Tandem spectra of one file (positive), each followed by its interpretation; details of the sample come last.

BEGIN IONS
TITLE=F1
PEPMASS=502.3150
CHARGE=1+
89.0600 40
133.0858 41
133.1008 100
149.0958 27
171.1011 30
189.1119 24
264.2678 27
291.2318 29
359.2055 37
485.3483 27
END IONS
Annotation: Best ion formula, uncertain: C29H44NO6+. (p = 0.59). Elutes at 1.7 min. CE 25.

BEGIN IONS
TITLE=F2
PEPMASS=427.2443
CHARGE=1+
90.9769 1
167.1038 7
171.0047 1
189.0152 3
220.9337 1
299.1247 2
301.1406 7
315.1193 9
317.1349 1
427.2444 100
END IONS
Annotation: Ion C24H36NaO5+, likely [M+Na]+ of C24H36O5; structure open. Likely class: Benzene and substituted derivatives. (p = 0.97). Elutes at 1.7 min. CE 25.
Chance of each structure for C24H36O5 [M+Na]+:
0.08 CCCCC(CC)COC(=O)c1ccccc1C(=O)OCC(CC)CCC(C)=O (in silico)
0.05 2-O-octanoyl 1-O-octyl benzene-1,2-dicarboxylate, CCCCCCCCOC(=O)c1ccccc1C(=O)OC(=O)CCCCCCC
0.87 something else

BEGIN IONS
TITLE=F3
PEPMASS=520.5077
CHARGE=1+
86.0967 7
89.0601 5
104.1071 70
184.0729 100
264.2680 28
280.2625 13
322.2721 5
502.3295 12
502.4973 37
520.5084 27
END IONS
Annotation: Fragments with one fitting formula: 104.1071 C5H14NO+, 86.0967 C5H12N+. The spectrum may be mixed. Elutes at 1.7 min. CE 25.

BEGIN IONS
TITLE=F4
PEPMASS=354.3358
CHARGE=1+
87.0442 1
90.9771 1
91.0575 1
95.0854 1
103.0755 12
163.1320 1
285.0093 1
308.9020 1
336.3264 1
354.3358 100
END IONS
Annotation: Best ion formula, uncertain: C22H44NO2+. (p = 0.66). Elutes at 1.8 min. CE 25.

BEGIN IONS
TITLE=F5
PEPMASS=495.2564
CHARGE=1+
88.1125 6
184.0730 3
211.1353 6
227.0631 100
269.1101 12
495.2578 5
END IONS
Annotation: Tentative formulas, best first: C20H40N4O8P+, score 0.34. Fragments with one fitting formula: 88.1125 C5H14N+. Elutes at 1.8 min. CE 25.

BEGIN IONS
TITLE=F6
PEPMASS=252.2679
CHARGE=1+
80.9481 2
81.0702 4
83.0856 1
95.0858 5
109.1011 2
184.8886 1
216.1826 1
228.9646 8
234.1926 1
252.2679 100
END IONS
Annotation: Composition C17H34N+; not identified further. Elutes at 1.8 min. CE 25.

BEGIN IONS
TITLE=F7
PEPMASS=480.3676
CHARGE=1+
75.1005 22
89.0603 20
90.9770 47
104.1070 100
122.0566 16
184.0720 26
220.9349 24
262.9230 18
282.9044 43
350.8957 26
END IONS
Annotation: Best ion formula, uncertain: C28H50NO5+. This scan alone may not settle the call. Elutes at 1.8 min. CE 25.

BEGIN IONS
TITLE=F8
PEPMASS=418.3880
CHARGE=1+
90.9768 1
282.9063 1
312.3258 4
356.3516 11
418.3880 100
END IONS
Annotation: [M+H]+ of C24H51NO4; a weak lead is CCCCCCCCCCCCCCCCN(CCOCCO)CCOCCO or something close to it. This scan alone may not settle the call. (p = 0.61). Elutes at 1.8 min. CE 25.
Chance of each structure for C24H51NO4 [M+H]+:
0.61 CCCCCCCCCCCCCCCCN(CCOCCO)CCOCCO
0.39 something else

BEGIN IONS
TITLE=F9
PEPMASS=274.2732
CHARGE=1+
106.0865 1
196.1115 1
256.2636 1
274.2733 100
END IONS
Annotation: Composition C16H36NO2+; not identified further. (p = 1.00). Elutes at 1.8 min. CE 25.
Chance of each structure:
0.30 Palmitic acid, CCCCCCCCCCCCCCCC(=O)O as [M+NH4]+
0.07 Lauryldiethanolamine, CCCCCCCCCCCCN(CCO)CCO as [M+H]+
0.63 something else

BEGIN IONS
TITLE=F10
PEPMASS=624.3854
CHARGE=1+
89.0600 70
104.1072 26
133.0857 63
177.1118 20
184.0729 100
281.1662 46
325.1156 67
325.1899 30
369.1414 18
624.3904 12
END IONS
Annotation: Best ion formula, uncertain: C30H59NO10P+. The call may need more than this one scan. (p = 0.74). Elutes at 1.8 min. CE 25.

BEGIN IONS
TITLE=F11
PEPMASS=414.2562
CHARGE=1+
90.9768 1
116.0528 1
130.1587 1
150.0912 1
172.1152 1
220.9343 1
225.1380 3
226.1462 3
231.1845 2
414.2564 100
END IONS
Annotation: Fragments with one fitting formula: 150.0912 C9H12NO+, 130.1587 C8H20N+. Elutes at 1.9 min. CE 25.

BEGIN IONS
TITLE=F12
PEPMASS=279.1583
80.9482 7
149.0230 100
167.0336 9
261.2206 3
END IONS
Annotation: [M+H]+ of C16H22O4; a weak lead is Dibutyl phthalate, CCCCOC(=O)c1ccccc1C(=O)OCCCC or something close to it. Likely class: Benzene and substituted derivatives. (p = 0.50) The spectrum may be mixed. Elutes at 1.9 min. CE 25.
Chance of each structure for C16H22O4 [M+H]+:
0.50 Dibutyl phthalate, CCCCOC(=O)c1ccccc1C(=O)OCCCC
0.07 Diisobutyl phthalate, CC(C)COC(=O)c1ccccc1C(=O)OCC(C)C
0.05 MEHP, CCCCC(CC)COC(=O)c1ccccc1C(=O)O
0.38 something else

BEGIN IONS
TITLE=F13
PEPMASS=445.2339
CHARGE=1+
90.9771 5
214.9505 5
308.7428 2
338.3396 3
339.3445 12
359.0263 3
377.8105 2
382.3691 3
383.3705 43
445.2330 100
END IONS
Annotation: Best ion formula, uncertain: C24H38KO5+. Another ion of the same compound would help confirm this. Elutes at 1.9 min. CE 25.

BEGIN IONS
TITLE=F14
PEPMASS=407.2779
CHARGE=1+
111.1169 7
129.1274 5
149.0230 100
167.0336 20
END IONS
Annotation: Ion C24H39O5+, likely [M+H]+ of C24H38O5; structure open. Likely class: Benzene and substituted derivatives. (p = 0.99). Elutes at 1.9 min. CE 25.
Chance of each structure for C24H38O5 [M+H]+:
0.05 CCCCC(CC)COC(=O)c1ccccc1C(=O)OCC(CC)CC(O)CC
0.05 CCCCCCCCOC(=O)c1ccccc1C(=O)OCCCCCCCCO (in silico)
0.90 something else

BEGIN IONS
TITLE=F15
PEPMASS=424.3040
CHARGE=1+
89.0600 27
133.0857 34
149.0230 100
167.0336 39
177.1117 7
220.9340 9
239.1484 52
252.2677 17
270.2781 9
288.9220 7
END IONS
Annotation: Fragments with one fitting formula: 149.0230 C8H5O3+, 133.0857 C6H13O3+, 89.0600 C4H9O2+. The spectrum may be mixed. Elutes at 1.9 min. CE 25.

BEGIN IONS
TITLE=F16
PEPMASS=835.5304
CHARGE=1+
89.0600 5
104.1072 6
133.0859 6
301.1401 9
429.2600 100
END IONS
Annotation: Best ion formula, uncertain: C48H76NaO10+. (p = 0.81). Elutes at 1.9 min. CE 25.

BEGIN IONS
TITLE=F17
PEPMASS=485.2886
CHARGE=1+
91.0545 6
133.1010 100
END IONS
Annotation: Likely CCCc1ccc(C2OC(C(O)CO)C3OC(c4ccc(CCC)cc4)OC(CCC)C3O2)cc1 (C29H40O6, [M+H]+). Likely class: Benzene and substituted derivatives. (p = 0.86). Elutes at 1.9 min. CE 25.
Chance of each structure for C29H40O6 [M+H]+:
0.86 CCCc1ccc(C2OC(C(O)CO)C3OC(c4ccc(CCC)cc4)OC(CCC)C3O2)cc1
0.14 something else

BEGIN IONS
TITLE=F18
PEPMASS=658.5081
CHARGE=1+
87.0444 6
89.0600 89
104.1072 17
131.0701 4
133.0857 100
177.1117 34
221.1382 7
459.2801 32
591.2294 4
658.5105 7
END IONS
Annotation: Ion C33H72NO11+, likely [M+NH4]+ of C33H68O11; structure open. Likely class: Organooxygen compounds. (p = 0.76). Elutes at 1.9 min. CE 25.
Chance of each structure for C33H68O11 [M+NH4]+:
0.23 C13-Alcohol-10-ethoxylate, CCCCCCCCCCCCCOCCOCCOCCOCCOCCOCCOCCOCCOCCOCCO
0.20 CCCCCCCCCCCC(C)OCCOCCOCCOCCOCCOCCOCCOCCOCCOCCO
0.05 CC(C)CCCCCCCCCCOCCOCCOCCOCCOCCOCCOCCOCCOCCOCCO
0.52 something else

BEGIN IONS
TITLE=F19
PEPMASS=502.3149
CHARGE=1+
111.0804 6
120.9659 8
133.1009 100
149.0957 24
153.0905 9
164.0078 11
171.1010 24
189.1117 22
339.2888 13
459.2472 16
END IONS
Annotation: Likely CCCc1ccc(C2OC(C(O)CO)C3OC(c4ccc(CCC)cc4)OC(CCC)C3O2)cc1 (C29H40O6, [M+NH4]+). Likely class: Benzene and substituted derivatives. (p = 0.77). Elutes at 1.9 min. CE 25.
Chance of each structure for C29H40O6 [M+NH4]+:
0.77 CCCc1ccc(C2OC(C(O)CO)C3OC(c4ccc(CCC)cc4)OC(CCC)C3O2)cc1
0.23 something else

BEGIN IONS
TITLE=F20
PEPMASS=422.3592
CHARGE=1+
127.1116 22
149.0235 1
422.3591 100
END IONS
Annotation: Best ion formula, uncertain: C24H49NNaO3+. Another ion of the same compound would help confirm this. (p = 0.90). Elutes at 2.0 min. CE 25.

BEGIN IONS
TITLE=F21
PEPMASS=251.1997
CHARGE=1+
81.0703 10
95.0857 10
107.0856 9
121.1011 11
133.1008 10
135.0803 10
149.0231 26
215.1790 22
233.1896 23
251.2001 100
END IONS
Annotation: Composition C16H27O2+; not identified further. (p = 1.00). Elutes at 2.0 min. CE 25.

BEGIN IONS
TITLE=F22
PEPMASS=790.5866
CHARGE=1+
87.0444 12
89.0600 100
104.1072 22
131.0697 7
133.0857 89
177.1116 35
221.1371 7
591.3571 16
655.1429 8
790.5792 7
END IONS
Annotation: Best ion formula, uncertain: C39H84NO14+. Likely class: Organooxygen compounds. (p = 0.77). Elutes at 2.0 min. CE 25.

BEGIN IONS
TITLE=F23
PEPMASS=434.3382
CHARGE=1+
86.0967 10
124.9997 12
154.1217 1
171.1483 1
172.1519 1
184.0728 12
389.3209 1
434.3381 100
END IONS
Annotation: Ion C23H49NO4P+, likely [M+H]+ of C23H48NO4P; structure open. Likely class: Organonitrogen compounds. (p = 0.81). Elutes at 2.0 min. CE 25.
Chance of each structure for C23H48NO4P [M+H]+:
0.30 oleylphosphocholine, CCCCCCCCC=CCCCCCCCCOP(=O)([O-])OCC[N+](C)(C)C
0.70 something else

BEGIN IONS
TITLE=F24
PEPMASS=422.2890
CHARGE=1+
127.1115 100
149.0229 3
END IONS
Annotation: Best ion formula, uncertain: C24H40NO5+. (p = 0.59). Elutes at 2.0 min. CE 25.

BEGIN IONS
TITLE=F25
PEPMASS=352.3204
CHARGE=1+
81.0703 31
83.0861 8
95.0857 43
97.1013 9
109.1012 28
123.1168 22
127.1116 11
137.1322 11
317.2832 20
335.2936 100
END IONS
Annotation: Ion C22H42NO2+, likely [M+NH4]+ of C22H38O2; structure open. Likely class: Fatty Acyls. (p = 0.88). Elutes at 2.0 min. CE 25.

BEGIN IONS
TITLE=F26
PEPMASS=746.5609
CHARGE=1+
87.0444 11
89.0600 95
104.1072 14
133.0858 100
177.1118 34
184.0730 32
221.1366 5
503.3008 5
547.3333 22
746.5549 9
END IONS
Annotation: Fragments with one fitting formula: 133.0858 C6H13O3+, 104.1072 C5H14NO+, 89.0600 C4H9O2+. Elutes at 2.0 min. CE 25.

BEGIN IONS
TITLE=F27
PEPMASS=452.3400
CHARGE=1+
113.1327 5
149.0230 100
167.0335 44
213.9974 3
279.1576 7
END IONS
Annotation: Tentative formulas, best first: C23H50NO5S+, score 0.73. Fragments with one fitting formula: 149.0230 C8H5O3+. Elutes at 2.0 min. CE 25.

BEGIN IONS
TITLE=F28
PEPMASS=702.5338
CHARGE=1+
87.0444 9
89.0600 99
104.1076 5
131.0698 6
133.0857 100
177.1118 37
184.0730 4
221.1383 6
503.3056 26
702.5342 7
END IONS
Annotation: Ion C35H76NO12+, likely [M+NH4]+ of C35H72O12; structure open. Likely class: Organooxygen compounds. (p = 0.85). Elutes at 2.0 min. CE 25.
Chance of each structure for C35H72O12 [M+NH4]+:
0.46 CCCCCCCCCCCCCOCCOCCOCCOCCOCCOCCOCCOCCOCCOCCOCCO
0.04 CC(C)CCCCCCCCCCOCCOCCOCCOCCOCCOCCOCCOCCOCCOCCOCCO
0.50 something else

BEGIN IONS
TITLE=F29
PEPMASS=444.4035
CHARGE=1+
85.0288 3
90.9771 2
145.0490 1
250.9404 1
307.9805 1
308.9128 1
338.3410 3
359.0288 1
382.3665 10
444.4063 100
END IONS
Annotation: Best ion formula, uncertain: C26H54NO4+. Elutes at 2.0 min. CE 25.

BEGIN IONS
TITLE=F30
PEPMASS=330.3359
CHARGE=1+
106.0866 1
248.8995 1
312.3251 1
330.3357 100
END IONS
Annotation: Composition C20H44NO2+; not identified further. Elutes at 2.0 min. CE 25.

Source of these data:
Organism: Homo sapiens
Mass spectrometer: ABI Sciex 6600 TripleTOF
Study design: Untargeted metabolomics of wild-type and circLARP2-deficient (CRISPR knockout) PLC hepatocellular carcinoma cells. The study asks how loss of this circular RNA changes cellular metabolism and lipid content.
Genotype: circLARP2 knockout
Material: Cultured cells
Strain: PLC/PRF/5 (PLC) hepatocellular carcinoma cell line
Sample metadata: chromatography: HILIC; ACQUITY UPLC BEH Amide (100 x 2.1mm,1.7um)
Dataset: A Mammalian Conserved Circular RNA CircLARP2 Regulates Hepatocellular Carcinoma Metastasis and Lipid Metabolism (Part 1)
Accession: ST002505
